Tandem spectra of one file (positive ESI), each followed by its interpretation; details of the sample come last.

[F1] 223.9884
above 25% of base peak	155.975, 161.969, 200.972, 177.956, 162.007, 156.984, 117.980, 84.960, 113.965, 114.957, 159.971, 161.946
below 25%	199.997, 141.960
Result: Reads as inorganic or metal-containing ion. This scan alone may not settle the call. Confidence 0.78. tR 4.5 min.

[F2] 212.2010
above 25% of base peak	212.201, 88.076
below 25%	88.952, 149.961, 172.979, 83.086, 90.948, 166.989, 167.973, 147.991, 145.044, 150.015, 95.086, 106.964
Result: Likely formula C13H25NO ([M+H]+, ion C13H26NO+). tR 4.5 min.

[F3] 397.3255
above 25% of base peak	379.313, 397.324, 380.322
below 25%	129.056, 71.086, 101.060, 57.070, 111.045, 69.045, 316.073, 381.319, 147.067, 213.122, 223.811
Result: Precursor loses H2O to 379.313. Candidate ion formulas, none certain: C23H45N2OS+ (61% of fragment height). tR 4.5 min.

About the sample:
Acquired on: Q Exactive
Preparation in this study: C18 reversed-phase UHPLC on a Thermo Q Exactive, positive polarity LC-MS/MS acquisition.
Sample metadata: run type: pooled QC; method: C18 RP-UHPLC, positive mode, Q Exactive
Dataset: ONR HumanStudy
